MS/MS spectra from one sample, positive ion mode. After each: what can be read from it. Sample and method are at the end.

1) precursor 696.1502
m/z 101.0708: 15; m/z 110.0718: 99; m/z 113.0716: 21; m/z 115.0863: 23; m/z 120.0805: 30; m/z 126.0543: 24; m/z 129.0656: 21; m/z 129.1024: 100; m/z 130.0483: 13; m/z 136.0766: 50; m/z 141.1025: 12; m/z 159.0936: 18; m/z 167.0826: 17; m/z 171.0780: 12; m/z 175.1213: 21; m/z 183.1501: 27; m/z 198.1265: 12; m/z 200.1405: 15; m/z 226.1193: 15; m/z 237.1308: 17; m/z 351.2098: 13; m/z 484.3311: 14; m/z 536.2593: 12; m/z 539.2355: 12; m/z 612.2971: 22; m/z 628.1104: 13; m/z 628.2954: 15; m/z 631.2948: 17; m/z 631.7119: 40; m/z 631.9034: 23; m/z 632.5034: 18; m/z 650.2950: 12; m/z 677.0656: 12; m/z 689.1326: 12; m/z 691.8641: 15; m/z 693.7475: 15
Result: Fragments with one fitting formula: 136.0766 C8H10NO+, 129.0656 C5H9N2O2+, 120.0805 C8H10N+, 115.0863 C5H11N2O+, 113.0716 C5H9N2O+, 101.0708 C4H9N2O+. No confident formula. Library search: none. The spectrum may be mixed. It comes off at 9.8 min. CE 15.

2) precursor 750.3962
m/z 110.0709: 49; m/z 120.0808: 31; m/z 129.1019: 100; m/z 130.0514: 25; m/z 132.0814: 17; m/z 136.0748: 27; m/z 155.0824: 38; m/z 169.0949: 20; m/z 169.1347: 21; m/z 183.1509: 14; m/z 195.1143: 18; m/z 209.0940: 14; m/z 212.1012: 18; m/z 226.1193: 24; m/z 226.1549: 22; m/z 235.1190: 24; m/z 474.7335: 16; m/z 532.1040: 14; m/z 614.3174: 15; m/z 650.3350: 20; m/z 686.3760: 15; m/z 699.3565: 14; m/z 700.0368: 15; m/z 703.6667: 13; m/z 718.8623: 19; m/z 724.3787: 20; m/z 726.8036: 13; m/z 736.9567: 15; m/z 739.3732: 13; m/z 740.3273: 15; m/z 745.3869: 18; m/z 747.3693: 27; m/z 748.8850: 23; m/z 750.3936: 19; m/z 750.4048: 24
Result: Fragments with one fitting formula: 169.1347 C9H17N2O+, 132.0814 C9H10N+, 120.0808 C8H10N+, 110.0709 C5H8N3+. No confident formula. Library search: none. The spectrum may be mixed. It comes off at 9.8 min. CE 15.

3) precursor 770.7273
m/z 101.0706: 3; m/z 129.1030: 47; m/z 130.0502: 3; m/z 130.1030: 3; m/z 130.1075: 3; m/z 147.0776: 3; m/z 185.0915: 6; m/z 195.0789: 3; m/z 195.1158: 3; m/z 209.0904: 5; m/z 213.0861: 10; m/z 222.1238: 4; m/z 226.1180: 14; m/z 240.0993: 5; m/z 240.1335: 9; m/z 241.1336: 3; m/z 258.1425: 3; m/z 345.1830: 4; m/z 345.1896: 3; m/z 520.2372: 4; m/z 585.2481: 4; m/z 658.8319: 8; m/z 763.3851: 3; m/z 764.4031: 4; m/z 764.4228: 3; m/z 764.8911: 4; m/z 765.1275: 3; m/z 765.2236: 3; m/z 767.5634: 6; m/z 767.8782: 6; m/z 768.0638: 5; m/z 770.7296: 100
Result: Fragments with one fitting formula: 130.0502 C5H8NO3+, 129.1030 C6H13N2O+, 101.0706 C4H9N2O+. No confident formula. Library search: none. The spectrum may be mixed. It comes off at 9.6 min. CE 15.

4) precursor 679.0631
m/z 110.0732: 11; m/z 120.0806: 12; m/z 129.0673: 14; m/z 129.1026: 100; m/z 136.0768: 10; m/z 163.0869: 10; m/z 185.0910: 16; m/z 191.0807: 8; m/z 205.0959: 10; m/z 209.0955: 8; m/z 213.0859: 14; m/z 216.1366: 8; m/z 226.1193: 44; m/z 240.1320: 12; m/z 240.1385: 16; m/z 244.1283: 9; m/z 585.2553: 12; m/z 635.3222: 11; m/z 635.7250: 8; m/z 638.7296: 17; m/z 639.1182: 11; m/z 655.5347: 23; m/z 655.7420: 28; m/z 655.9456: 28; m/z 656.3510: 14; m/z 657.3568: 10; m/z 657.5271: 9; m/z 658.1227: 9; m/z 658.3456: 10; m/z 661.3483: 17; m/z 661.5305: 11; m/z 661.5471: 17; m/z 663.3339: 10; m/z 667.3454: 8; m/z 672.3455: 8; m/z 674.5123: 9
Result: Fragments with one fitting formula: 136.0768 C8H10NO+, 129.1026 C6H13N2O+, 120.0806 C8H10N+. No confident formula. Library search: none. The spectrum may be mixed. It comes off at 9.6 min. CE 15.

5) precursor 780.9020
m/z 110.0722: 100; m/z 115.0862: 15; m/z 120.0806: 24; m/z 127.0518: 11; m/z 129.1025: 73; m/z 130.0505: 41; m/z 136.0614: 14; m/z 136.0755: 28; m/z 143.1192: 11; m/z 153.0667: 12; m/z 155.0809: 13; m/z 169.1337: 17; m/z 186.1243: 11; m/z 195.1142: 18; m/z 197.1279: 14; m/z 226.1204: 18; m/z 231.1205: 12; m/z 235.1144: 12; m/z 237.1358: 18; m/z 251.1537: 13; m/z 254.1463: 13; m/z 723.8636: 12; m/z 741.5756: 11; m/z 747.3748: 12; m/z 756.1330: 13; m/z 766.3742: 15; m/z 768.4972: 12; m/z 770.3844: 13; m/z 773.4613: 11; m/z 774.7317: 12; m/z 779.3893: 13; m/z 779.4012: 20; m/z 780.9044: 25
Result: Fragments with one fitting formula: 130.0505 C5H8NO3+, 129.1025 C6H13N2O+, 120.0806 C8H10N+, 115.0862 C5H11N2O+. No confident formula. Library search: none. The spectrum may be mixed. It comes off at 9.9 min. CE 15.

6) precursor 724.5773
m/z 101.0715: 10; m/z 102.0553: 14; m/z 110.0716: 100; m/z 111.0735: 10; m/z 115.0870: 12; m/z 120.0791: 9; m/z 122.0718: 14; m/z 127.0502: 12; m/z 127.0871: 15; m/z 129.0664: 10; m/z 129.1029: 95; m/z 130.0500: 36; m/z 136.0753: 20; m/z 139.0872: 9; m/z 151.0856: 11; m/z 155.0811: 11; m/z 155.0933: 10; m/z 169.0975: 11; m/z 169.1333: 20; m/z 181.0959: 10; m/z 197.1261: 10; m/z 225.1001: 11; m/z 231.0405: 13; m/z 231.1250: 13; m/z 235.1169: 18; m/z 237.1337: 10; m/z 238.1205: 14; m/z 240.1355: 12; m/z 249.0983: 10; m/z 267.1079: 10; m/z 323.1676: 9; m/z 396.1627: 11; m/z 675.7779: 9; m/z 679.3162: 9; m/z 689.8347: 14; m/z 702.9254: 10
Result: Fragments with one fitting formula: 139.0872 C7H11N2O+, 130.0500 C5H8NO3+, 129.1029 C6H13N2O+, 129.0664 C5H9N2O2+, 127.0871 C6H11N2O+, 127.0502 C5H7N2O2+, 115.0870 C5H11N2O+, 102.0553 C4H8NO2+, 101.0715 C4H9N2O+. No confident formula. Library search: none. The spectrum may be mixed. It comes off at 9.9 min. CE 15.

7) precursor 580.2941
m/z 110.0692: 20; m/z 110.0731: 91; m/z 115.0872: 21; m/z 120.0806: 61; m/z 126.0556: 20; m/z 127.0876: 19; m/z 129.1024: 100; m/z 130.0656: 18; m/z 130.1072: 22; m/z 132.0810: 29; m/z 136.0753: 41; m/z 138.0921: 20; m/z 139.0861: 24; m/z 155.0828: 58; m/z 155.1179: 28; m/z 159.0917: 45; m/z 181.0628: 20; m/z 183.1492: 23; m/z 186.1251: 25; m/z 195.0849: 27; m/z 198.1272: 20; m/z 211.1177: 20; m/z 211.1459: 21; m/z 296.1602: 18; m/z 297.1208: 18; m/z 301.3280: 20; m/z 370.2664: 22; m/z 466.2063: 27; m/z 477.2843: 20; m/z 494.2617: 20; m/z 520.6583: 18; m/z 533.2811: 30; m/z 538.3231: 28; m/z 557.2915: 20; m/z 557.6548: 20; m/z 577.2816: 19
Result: Fragments with one fitting formula: 159.0917 C10H11N2+, 138.0921 C8H12NO+, 132.0810 C9H10N+, 130.0656 C9H8N+, 127.0876 C6H11N2O+, 126.0556 C6H8NO2+, 120.0806 C8H10N+, 115.0872 C5H11N2O+. No confident formula. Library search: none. The spectrum may be mixed. It comes off at 9.9 min. CE 15.

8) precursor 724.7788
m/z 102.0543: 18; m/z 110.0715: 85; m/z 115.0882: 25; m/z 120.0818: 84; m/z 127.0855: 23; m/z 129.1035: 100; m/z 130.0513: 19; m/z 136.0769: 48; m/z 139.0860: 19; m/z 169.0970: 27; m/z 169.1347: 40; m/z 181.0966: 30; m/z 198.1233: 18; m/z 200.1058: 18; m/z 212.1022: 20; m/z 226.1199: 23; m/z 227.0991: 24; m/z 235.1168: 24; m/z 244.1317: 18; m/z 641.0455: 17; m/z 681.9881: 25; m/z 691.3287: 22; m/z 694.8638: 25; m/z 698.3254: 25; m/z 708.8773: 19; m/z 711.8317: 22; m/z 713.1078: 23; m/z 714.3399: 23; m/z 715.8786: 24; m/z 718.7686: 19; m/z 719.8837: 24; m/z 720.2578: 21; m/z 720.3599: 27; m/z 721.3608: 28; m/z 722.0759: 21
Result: Fragments with one fitting formula: 169.1347 C9H17N2O+, 120.0818 C8H10N+, 110.0715 C5H8N3+. No confident formula. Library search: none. The spectrum may be mixed. It comes off at 9.8 min. CE 15.

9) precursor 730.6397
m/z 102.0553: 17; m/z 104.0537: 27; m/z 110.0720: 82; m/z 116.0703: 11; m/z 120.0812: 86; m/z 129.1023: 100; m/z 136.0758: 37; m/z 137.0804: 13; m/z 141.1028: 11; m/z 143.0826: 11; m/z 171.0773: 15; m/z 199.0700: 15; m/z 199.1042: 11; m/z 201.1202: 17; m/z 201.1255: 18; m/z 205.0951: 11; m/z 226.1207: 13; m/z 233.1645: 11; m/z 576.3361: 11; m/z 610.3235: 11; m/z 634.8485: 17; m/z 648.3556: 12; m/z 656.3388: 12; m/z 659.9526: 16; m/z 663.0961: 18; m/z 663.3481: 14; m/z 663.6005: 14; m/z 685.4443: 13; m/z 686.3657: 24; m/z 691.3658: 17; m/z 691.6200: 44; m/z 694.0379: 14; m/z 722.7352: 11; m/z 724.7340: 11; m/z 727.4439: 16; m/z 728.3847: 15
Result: Fragments with one fitting formula: 141.1028 C7H13N2O+, 120.0812 C8H10N+, 116.0703 C5H10NO2+, 102.0553 C4H8NO2+. No confident formula. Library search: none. The spectrum may be mixed. It comes off at 10.1 min. CE 15.

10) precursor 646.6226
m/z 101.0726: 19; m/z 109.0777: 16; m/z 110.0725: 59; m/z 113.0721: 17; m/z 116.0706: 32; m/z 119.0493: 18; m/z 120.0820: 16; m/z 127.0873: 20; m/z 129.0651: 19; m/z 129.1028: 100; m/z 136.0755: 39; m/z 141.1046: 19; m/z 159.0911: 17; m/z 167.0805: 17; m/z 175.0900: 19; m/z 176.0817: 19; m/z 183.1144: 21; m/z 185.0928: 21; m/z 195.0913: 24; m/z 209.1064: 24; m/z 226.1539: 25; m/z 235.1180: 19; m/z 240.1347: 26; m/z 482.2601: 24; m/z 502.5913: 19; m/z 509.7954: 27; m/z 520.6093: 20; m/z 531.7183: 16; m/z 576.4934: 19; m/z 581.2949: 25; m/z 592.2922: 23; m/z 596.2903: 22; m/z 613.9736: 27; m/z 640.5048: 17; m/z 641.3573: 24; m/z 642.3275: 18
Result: Fragments with one fitting formula: 129.1028 C6H13N2O+, 127.0873 C6H11N2O+, 116.0706 C5H10NO2+. No confident formula. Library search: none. The spectrum may be mixed. It comes off at 9.8 min. CE 15.

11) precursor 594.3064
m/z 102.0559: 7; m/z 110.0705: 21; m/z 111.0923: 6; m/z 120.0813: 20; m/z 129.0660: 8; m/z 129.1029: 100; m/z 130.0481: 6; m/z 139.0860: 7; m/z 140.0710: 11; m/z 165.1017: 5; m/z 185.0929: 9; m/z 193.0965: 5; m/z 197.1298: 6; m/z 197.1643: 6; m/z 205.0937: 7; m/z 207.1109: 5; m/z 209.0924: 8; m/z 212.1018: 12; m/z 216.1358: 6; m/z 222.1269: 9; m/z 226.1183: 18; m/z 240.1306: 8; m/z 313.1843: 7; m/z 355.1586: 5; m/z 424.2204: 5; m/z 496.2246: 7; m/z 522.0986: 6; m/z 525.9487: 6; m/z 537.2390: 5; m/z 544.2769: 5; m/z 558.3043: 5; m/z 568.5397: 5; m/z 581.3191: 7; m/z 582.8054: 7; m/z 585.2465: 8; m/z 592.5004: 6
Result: Fragments with one fitting formula: 140.0710 C7H10NO2+, 129.1029 C6H13N2O+, 129.0660 C5H9N2O2+, 120.0813 C8H10N+, 111.0923 C6H11N2+, 102.0559 C4H8NO2+. No confident formula. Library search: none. The spectrum may be mixed. It comes off at 9.7 min. CE 15.

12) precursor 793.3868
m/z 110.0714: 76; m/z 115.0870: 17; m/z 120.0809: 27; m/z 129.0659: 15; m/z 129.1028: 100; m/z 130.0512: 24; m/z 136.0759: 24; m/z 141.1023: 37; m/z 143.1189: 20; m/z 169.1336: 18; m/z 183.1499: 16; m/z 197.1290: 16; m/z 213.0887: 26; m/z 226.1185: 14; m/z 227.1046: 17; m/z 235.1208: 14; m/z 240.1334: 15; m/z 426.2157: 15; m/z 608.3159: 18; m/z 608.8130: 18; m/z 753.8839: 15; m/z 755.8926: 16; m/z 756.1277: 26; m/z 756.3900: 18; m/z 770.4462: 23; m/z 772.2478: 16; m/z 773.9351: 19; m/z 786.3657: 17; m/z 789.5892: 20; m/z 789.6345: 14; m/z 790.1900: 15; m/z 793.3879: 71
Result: Fragments with one fitting formula: 143.1189 C7H15N2O+, 129.1028 C6H13N2O+, 129.0659 C5H9N2O2+, 120.0809 C8H10N+, 115.0870 C5H11N2O+, 110.0714 C5H8N3+. No confident formula. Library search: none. The spectrum may be mixed. It comes off at 9.8 min. CE 15.

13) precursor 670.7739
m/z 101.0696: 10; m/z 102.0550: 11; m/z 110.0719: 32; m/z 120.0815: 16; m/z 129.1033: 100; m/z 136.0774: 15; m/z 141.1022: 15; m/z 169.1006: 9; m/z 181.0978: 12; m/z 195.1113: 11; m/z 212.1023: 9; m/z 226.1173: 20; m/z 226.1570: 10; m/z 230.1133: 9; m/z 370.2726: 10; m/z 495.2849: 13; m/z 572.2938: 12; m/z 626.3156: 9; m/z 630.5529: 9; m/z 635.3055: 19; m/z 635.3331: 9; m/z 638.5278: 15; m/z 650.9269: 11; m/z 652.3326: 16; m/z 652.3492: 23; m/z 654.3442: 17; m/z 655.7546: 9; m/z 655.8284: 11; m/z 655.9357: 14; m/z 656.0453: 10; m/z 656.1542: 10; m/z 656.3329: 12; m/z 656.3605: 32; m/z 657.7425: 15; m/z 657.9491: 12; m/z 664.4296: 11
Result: Fragments with one fitting formula: 129.1033 C6H13N2O+, 120.0815 C8H10N+, 102.0550 C4H8NO2+. No confident formula. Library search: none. The spectrum may be mixed. It comes off at 9.7 min. CE 15.

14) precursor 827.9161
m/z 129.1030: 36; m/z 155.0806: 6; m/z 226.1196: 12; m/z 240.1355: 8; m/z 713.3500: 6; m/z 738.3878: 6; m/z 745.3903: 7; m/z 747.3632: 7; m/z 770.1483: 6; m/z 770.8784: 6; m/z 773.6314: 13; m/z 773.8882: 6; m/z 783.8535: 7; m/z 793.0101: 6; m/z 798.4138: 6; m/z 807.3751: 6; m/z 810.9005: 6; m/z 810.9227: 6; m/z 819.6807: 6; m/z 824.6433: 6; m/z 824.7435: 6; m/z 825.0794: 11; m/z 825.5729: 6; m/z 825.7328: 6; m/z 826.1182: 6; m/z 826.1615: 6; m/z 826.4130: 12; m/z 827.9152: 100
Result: Fragments with one fitting formula: 129.1030 C6H13N2O+. No confident formula. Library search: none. The spectrum may be mixed. It comes off at 9.6 min. CE 15.

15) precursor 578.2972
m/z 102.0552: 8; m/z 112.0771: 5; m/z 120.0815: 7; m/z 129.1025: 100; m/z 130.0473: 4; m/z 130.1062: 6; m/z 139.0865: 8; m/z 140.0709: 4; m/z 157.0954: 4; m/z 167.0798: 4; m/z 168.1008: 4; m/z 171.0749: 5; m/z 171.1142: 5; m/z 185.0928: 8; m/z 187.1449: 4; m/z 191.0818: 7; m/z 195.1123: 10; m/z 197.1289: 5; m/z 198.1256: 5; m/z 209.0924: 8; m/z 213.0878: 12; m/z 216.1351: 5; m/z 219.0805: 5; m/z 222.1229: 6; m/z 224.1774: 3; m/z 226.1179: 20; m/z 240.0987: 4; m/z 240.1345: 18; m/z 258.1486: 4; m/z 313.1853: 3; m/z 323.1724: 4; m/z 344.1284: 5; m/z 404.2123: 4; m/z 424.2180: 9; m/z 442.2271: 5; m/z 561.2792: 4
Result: Fragments with one fitting formula: 129.1025 C6H13N2O+, 120.0815 C8H10N+, 102.0552 C4H8NO2+. No confident formula. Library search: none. The spectrum may be mixed. It comes off at 9.6 min. CE 15.

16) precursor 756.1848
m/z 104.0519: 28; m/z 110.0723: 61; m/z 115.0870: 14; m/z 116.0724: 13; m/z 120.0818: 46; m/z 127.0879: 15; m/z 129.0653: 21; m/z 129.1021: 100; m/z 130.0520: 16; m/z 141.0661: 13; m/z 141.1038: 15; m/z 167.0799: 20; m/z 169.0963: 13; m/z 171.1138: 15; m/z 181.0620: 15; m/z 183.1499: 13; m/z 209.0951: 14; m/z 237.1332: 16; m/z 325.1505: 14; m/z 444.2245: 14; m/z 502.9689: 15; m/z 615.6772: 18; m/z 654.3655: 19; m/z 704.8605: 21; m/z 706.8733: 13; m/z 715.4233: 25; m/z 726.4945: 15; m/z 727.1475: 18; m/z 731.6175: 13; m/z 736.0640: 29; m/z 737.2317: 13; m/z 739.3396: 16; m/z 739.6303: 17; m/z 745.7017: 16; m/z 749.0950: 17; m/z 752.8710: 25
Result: Fragments with one fitting formula: 141.0661 C6H9N2O2+, 129.0653 C5H9N2O2+, 120.0818 C8H10N+, 115.0870 C5H11N2O+. No confident formula. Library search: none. The spectrum may be mixed. It comes off at 10.1 min. CE 15.

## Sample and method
MS platform: Waters SYNAPT G2-S
